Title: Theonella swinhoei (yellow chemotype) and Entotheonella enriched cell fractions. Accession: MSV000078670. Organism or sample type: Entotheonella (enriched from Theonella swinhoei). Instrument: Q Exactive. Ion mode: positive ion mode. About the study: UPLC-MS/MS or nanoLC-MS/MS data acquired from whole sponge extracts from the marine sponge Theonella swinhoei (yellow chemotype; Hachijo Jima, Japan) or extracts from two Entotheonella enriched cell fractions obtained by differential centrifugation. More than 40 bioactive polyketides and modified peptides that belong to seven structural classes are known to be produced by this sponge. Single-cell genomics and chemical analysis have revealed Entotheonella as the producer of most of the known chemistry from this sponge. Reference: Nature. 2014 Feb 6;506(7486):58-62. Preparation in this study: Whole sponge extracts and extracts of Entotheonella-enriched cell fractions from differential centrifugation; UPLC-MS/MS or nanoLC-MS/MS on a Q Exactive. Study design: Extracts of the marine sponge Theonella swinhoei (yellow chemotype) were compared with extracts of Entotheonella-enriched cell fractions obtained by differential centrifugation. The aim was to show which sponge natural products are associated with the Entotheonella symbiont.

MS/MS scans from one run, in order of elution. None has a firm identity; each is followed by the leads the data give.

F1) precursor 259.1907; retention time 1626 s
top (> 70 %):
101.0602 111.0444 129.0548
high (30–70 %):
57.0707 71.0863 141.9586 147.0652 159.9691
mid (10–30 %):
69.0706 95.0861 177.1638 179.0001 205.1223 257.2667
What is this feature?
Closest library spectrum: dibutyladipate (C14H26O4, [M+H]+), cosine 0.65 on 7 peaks; too weak to name it. Formula: undetermined. Low-mass fragments fit 129.0548 C6H9O3+, 101.0602 C5H9O2+, 95.0861 C7H11+, 71.0863 C5H11+, 69.0706 C5H9+, 57.0707 C4H9+.

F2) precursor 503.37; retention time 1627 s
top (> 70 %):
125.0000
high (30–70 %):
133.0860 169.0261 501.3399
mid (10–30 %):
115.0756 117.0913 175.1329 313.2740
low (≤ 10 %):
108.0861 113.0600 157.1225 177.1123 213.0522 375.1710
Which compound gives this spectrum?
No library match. Formula: undetermined. Low-mass fragments fit 117.0913 C6H13O2+, 115.0756 C6H11O2+, 113.0600 C6H9O2+.

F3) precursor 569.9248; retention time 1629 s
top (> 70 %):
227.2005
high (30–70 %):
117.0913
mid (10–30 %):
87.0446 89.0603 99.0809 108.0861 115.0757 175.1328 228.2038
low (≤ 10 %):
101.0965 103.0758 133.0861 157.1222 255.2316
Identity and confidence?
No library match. Formula: undetermined. Low-mass fragments fit 117.0913 C6H13O2+, 115.0757 C6H11O2+, 99.0809 C6H11O+, 89.0603 C4H9O2+, 87.0446 C4H7O2+.

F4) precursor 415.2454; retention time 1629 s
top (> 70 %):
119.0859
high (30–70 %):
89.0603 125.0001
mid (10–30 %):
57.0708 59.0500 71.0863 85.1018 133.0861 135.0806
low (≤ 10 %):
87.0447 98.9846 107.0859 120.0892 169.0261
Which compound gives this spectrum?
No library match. Formula: undetermined. Low-mass fragments fit 119.0859 C9H11+, 107.0859 C8H11+, 89.0603 C4H9O2+, 87.0447 C4H7O2+, 85.1018 C6H13+, 71.0863 C5H11+, 59.0500 C3H7O+.

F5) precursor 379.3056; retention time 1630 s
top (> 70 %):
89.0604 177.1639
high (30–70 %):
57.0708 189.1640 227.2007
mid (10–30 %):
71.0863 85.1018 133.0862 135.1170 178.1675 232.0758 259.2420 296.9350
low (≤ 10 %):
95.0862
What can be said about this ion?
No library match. Formula: undetermined. Low-mass fragments fit 135.1170 C10H15+, 95.0862 C7H11+, 89.0604 C4H9O2+, 85.1018 C6H13+, 71.0863 C5H11+.

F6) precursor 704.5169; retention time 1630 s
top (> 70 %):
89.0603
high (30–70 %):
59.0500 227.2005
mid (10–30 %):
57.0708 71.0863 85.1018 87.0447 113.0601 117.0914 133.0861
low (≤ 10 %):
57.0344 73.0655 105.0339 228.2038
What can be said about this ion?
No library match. Formula: undetermined. Low-mass fragments fit 117.0914 C6H13O2+, 113.0601 C6H9O2+, 89.0603 C4H9O2+, 87.0447 C4H7O2+, 85.1018 C6H13+, 73.0655 C4H9O+, 71.0863 C5H11+, 59.0500 C3H7O+.

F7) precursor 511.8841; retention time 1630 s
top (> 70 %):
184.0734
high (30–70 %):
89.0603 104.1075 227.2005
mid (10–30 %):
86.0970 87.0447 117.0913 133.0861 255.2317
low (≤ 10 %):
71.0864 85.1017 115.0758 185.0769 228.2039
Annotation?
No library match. Formula: undetermined. Low-mass fragments fit 117.0913 C6H13O2+, 115.0758 C6H11O2+, 104.1075 C5H14NO+, 89.0603 C4H9O2+, 87.0447 C4H7O2+, 86.0970 C5H12N+, 85.1017 C6H13+.

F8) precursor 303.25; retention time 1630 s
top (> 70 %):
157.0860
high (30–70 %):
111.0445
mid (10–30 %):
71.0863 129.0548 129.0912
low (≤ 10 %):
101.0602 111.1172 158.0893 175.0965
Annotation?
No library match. Formula: undetermined. Low-mass fragments fit 101.0602 C5H9O2+, 71.0863 C5H11+.

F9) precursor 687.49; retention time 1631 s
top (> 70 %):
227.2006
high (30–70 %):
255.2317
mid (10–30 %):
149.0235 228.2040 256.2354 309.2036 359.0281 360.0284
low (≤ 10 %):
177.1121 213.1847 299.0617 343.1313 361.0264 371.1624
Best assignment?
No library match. Formula: undetermined.

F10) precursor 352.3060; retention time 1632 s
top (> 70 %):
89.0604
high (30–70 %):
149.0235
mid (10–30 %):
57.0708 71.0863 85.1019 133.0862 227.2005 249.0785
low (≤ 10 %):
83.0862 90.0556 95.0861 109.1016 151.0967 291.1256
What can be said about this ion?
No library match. Formula: undetermined. Low-mass fragments fit 109.1016 C8H13+, 95.0861 C7H11+, 90.0556 C3H8NO2+, 89.0604 C4H9O2+, 85.1019 C6H13+, 83.0862 C6H11+, 71.0863 C5H11+.

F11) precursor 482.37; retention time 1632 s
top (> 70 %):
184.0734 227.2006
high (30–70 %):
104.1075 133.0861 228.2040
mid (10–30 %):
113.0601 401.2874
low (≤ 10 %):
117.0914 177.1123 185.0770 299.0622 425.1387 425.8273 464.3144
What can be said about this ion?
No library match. Formula: undetermined. Low-mass fragments fit 117.0914 C6H13O2+, 113.0601 C6H9O2+, 104.1075 C5H14NO+.

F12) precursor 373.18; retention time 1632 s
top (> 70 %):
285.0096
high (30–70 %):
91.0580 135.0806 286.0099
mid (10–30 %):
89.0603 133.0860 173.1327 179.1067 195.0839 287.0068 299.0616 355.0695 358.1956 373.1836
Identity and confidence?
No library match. Formula: undetermined. Low-mass fragments fit 173.1327 C13H17+, 89.0603 C4H9O2+.

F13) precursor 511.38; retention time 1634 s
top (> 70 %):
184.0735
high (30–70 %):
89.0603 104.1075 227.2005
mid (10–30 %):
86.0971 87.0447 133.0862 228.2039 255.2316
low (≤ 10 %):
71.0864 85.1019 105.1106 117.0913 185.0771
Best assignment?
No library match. Formula: undetermined. Low-mass fragments fit 117.0913 C6H13O2+, 104.1075 C5H14NO+, 89.0603 C4H9O2+, 87.0447 C4H7O2+, 86.0971 C5H12N+, 85.1019 C6H13+, 71.0864 C5H11+.

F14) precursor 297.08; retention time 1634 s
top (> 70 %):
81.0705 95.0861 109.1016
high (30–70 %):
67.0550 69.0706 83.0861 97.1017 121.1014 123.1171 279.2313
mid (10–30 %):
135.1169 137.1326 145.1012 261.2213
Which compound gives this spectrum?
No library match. Formula: undetermined. Low-mass fragments fit 135.1169 C10H15+, 123.1171 C9H15+, 121.1014 C9H13+, 109.1016 C8H13+, 97.1017 C7H13+, 95.0861 C7H11+, 83.0861 C6H11+, 81.0705 C6H9+, 69.0706 C5H9+, 67.0550 C5H7+.

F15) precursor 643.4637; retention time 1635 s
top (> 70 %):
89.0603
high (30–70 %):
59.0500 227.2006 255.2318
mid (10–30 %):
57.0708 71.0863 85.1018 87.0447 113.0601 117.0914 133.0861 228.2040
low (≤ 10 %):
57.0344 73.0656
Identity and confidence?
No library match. Formula: undetermined. Low-mass fragments fit 117.0914 C6H13O2+, 113.0601 C6H9O2+, 89.0603 C4H9O2+, 87.0447 C4H7O2+, 85.1018 C6H13+, 73.0656 C4H9O+, 71.0863 C5H11+, 59.0500 C3H7O+.

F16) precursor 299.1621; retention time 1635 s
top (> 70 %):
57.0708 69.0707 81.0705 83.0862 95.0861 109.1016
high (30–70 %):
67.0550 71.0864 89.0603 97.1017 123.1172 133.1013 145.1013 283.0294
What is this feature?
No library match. Formula: undetermined. Low-mass fragments fit 145.1013 C11H13+, 123.1172 C9H15+, 109.1016 C8H13+, 97.1017 C7H13+, 95.0861 C7H11+, 89.0603 C4H9O2+, 83.0862 C6H11+, 81.0705 C6H9+, 71.0864 C5H11+, 69.0707 C5H9+, 67.0550 C5H7+.

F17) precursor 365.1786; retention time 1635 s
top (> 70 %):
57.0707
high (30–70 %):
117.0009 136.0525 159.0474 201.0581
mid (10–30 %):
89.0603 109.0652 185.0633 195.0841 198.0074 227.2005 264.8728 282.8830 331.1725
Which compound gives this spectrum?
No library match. Formula: undetermined. Low-mass fragments fit 109.0652 C7H9O+, 89.0603 C4H9O2+.

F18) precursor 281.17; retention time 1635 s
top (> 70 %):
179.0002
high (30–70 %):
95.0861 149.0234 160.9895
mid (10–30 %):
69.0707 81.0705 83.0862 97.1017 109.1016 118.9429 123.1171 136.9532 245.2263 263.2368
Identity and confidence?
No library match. Formula: undetermined. Low-mass fragments fit 123.1171 C9H15+, 109.1016 C8H13+, 97.1017 C7H13+, 95.0861 C7H11+, 83.0862 C6H11+, 81.0705 C6H9+, 69.0707 C5H9+.

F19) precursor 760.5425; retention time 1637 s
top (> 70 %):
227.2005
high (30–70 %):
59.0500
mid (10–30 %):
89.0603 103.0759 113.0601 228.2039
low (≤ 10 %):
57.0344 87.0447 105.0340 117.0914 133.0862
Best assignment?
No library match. Formula: undetermined. Low-mass fragments fit 113.0601 C6H9O2+, 103.0759 C5H11O2+, 89.0603 C4H9O2+, 87.0447 C4H7O2+, 59.0500 C3H7O+.

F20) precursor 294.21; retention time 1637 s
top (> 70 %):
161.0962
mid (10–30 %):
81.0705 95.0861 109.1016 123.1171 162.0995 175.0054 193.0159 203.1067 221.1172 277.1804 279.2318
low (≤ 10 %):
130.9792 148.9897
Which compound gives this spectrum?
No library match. Formula: undetermined. Low-mass fragments fit 81.0705 C6H9+.

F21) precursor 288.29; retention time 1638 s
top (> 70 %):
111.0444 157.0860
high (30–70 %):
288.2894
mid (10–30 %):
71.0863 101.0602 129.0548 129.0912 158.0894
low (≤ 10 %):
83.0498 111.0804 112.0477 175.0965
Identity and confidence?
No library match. Formula: undetermined. Low-mass fragments fit 83.0498 C5H7O+, 71.0863 C5H11+.

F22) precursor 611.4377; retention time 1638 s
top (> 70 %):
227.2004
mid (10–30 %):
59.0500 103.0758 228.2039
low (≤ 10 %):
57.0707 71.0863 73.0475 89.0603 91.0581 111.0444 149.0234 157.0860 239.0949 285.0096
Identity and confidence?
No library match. Formula: undetermined. Low-mass fragments fit 103.0758 C5H11O2+, 89.0603 C4H9O2+, 59.0500 C3H7O+.

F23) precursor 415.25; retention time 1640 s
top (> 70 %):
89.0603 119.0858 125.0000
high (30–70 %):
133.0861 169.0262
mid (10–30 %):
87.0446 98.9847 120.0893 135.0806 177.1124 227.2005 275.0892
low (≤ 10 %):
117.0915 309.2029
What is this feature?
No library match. Formula: undetermined. Low-mass fragments fit 119.0858 C9H11+, 117.0915 C6H13O2+, 89.0603 C4H9O2+, 87.0446 C4H7O2+.

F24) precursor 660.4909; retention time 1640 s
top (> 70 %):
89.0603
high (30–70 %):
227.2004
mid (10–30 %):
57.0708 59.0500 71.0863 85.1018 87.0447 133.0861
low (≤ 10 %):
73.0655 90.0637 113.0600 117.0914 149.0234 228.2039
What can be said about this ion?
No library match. Formula: undetermined. Low-mass fragments fit 117.0914 C6H13O2+, 113.0600 C6H9O2+, 89.0603 C4H9O2+, 87.0447 C4H7O2+, 85.1018 C6H13+, 73.0655 C4H9O+, 71.0863 C5H11+, 59.0500 C3H7O+.

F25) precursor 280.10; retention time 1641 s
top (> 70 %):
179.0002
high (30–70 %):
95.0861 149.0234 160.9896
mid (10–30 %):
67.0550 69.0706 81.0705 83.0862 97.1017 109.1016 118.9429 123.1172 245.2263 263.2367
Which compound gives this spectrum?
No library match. Formula: undetermined. Low-mass fragments fit 123.1172 C9H15+, 109.1016 C8H13+, 97.1017 C7H13+, 95.0861 C7H11+, 83.0862 C6H11+, 81.0705 C6H9+, 69.0706 C5H9+, 67.0550 C5H7+.

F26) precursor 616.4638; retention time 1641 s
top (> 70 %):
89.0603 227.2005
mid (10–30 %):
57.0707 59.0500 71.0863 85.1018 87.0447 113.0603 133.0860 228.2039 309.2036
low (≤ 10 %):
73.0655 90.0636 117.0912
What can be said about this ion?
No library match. Formula: undetermined. Low-mass fragments fit 117.0912 C6H13O2+, 113.0603 C6H9O2+, 89.0603 C4H9O2+, 87.0447 C4H7O2+, 85.1018 C6H13+, 73.0655 C4H9O+, 71.0863 C5H11+, 59.0500 C3H7O+.

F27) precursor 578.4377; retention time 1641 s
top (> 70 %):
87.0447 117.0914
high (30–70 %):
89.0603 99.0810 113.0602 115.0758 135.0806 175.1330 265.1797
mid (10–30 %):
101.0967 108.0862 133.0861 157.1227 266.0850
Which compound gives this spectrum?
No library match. Formula: undetermined. Low-mass fragments fit 157.1227 C9H17O2+, 135.0806 C9H11O+, 117.0914 C6H13O2+, 115.0758 C6H11O2+, 113.0602 C6H9O2+, 101.0967 C6H13O+, 99.0810 C6H11O+, 89.0603 C4H9O2+, 87.0447 C4H7O2+.

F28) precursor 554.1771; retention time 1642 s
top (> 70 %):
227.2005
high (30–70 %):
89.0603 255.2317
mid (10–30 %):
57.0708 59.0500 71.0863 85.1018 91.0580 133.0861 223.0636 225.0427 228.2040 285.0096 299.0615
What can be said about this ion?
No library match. Formula: undetermined. Low-mass fragments fit 89.0603 C4H9O2+, 85.1018 C6H13+, 71.0863 C5H11+, 59.0500 C3H7O+.

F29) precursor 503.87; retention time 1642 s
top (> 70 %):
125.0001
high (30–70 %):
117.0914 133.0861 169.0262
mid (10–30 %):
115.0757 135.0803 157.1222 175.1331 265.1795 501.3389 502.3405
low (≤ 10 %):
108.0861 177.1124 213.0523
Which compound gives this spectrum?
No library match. Formula: undetermined. Low-mass fragments fit 117.0914 C6H13O2+, 115.0757 C6H11O2+.
